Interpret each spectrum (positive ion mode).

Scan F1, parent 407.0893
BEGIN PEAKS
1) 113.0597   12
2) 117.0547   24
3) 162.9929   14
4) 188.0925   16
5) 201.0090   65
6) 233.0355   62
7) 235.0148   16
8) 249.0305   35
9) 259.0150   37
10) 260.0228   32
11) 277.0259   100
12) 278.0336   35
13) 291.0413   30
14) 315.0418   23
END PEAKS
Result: Likely iron adduct ion: FeC14H25NO9+. It comes off at 82 s.

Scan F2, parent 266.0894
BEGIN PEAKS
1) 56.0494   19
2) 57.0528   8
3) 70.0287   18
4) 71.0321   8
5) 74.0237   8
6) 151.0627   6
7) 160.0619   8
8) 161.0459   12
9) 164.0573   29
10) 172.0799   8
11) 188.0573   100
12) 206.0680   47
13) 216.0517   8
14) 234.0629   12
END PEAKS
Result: Ion formula C9H17N2O5S+; adduct and structure open. What was isolated is the M+1 isotope of that ion. It comes off at 83 s.

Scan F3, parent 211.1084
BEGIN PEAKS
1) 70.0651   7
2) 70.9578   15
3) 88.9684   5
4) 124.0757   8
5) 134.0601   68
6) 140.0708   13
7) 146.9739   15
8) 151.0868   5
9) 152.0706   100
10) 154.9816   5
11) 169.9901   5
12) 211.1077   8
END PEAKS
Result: Tentatively CC(=O)NCc1c(CO)cnc(C)c1O (C10H14N2O3, [M+H]+). It comes off at 83 s.
Annotated peaks: m/z 211.1077 C10H15N2O3+ precursor; m/z 152.0706 C8H10NO2+ (loss of C2H5NO); m/z 151.0868 C8H11N2O+ (loss of C2H4O2); m/z 140.0708 C7H10NO2+ (loss of C3H5NO); m/z 134.0601 C8H8NO+ (loss of C2H7NO2); m/z 124.0757 C7H10NO+ (loss of C3H5NO2); m/z 70.0651 C4H8N+
Ranked candidates for C10H14N2O3 [M+H]+: CC(=O)NCc1c(CO)cnc(C)c1O, p=61%; CC(=O)NCc1c(C)cc(C)n(O)c1=O, p=4%; CC(=O)OCc1cnc(C)c(O)c1CN, p=4%; none of these, p=31%

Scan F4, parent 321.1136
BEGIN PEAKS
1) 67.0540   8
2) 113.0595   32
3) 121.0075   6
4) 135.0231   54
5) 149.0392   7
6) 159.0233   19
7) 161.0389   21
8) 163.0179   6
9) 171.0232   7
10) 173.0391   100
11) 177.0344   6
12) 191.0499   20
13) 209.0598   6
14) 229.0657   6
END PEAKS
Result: Tentative formulas, best first: C20H17O4+ (84% of fragment height). Assuming C20H17O4+: peaks explained: 229.0657 C17H9O+, 209.0598 C14H9O2+, 113.0595 C6H9O2+, 67.0540 C5H7+. It comes off at 81 s.

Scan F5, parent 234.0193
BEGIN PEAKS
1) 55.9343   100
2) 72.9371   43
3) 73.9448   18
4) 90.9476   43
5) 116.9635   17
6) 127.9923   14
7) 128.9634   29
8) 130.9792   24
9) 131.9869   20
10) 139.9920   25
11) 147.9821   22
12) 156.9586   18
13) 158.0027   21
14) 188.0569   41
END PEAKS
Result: Reads as inorganic or metal-containing ion. It comes off at 84 s.

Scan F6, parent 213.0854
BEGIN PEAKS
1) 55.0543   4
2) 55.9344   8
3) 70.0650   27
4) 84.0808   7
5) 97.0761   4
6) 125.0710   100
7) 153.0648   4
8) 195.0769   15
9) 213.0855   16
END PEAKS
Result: Low-mass fragments fit 125.0710 C6H9N2O+, 84.0808 C5H10N+, 70.0650 C4H8N+. Commonly read as 70.0650 (proline immonium), though other structures fit. Tentative formulas, best first: C7H14N2NaO4+ (70% of fragment height). It comes off at 86 s.

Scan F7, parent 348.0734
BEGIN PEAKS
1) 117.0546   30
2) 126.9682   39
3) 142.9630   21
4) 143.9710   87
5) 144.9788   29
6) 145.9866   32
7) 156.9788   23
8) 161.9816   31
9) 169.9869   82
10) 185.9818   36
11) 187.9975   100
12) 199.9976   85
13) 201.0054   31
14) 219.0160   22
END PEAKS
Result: Low-mass fragments fit 117.0546 C5H9O3+. It comes off at 81 s.

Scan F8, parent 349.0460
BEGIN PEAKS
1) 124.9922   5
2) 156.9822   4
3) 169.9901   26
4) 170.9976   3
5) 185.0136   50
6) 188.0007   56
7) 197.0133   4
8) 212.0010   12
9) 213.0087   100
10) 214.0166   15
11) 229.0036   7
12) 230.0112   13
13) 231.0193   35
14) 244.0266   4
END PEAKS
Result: Tentative formulas, best first: C10H13N4O8S+ (100% of fragment height). It comes off at 86 s.

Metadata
Source: Streptomyces coelicolor
MS platform: Orbitrap ID-X
Extract: butanol
Method: Orbitrap ID-X LC-MS/MS
Title: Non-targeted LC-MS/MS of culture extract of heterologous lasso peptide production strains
